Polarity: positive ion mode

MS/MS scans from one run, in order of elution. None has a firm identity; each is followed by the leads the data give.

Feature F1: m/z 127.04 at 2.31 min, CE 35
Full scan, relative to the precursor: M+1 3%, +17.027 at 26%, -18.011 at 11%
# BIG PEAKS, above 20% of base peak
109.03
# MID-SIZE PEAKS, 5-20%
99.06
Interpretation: Best ion formula, uncertain: C6H7O3+. The call may need more than this one scan.

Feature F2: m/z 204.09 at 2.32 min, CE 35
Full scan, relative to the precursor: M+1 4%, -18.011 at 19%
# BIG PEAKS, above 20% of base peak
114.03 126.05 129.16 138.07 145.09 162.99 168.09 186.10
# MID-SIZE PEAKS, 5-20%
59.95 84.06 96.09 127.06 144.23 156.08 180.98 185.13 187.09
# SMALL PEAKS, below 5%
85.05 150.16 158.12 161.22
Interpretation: Best ion formula, uncertain: C8H14NO5+. The call may need more than this one scan.

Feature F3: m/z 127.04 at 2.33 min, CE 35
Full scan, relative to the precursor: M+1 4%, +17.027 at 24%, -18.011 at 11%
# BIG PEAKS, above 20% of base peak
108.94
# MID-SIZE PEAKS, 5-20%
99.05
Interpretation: Best ion formula, uncertain: C6H7O3+. The call may need more than this one scan.

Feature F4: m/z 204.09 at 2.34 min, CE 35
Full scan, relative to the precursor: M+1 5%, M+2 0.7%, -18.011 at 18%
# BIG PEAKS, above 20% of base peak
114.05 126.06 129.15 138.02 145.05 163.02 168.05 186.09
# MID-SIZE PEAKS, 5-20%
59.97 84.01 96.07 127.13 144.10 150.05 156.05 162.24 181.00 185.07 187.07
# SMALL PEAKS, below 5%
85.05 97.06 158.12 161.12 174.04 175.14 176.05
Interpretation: Best ion formula, uncertain: C8H14NO5+. The call may need more than this one scan.

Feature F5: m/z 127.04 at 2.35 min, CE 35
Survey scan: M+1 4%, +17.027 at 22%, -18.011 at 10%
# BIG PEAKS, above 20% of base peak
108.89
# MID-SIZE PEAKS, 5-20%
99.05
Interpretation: Best ion formula, uncertain: C6H7O3+. The call may need more than this one scan.

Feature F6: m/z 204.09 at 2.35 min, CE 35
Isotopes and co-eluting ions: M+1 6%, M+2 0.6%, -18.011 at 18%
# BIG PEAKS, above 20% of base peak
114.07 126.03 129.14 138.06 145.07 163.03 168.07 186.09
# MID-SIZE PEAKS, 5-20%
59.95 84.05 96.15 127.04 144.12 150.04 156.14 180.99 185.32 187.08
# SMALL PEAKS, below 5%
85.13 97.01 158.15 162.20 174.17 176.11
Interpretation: Best ion formula, uncertain: C8H14NO5+. The call may need more than this one scan.

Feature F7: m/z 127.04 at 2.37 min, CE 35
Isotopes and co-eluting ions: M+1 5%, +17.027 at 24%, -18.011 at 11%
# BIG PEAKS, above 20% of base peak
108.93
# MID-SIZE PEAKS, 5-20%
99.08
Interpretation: Best ion formula, uncertain: C6H7O3+. The call may need more than this one scan.

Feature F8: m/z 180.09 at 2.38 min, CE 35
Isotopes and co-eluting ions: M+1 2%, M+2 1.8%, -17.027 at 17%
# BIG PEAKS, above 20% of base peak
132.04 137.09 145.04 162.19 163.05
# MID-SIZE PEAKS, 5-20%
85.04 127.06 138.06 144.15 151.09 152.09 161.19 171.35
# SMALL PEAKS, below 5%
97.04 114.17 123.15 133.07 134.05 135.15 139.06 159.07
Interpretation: Best ion formula, uncertain: C6H14NO5+. The call may need more than this one scan.

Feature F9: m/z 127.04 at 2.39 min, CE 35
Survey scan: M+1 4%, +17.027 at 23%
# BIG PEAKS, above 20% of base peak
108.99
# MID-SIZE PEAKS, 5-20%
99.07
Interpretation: Best ion formula, uncertain: C6H7O3+. The call may need more than this one scan.

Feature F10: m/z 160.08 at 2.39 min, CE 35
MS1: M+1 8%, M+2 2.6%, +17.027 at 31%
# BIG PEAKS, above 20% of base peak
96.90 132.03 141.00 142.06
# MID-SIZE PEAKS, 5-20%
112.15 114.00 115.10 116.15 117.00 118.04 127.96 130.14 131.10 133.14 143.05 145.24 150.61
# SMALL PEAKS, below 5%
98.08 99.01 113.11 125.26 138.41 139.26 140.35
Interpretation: Best ion formula, uncertain: C10H10NO+. The call may need more than this one scan.

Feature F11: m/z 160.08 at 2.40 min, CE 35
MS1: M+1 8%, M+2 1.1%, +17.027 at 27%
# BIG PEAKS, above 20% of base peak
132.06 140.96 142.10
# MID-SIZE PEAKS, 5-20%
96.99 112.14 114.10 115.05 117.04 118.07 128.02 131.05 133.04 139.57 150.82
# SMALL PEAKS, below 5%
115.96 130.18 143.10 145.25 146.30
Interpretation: Best ion formula, uncertain: C10H10NO+. The call may need more than this one scan.

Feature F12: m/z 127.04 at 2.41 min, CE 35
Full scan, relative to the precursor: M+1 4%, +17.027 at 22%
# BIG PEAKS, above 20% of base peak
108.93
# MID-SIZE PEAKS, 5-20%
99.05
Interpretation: Best ion formula, uncertain: C6H7O3+. The call may need more than this one scan.

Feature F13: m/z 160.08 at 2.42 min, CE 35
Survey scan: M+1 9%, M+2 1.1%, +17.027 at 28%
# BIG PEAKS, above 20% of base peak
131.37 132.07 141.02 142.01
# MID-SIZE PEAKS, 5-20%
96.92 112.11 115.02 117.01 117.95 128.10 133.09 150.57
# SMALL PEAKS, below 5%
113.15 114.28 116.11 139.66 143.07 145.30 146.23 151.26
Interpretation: Best ion formula, uncertain: C10H10NO+. The call may need more than this one scan.

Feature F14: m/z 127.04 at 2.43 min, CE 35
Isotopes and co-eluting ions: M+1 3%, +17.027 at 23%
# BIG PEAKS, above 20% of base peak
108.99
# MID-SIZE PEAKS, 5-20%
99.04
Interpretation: Best ion formula, uncertain: C6H7O3+. The call may need more than this one scan.

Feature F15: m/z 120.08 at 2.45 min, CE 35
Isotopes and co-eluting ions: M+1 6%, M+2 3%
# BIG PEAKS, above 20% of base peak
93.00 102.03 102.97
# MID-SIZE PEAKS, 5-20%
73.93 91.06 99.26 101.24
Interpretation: Best ion formula, uncertain: C8H10N+. The call may need more than this one scan.
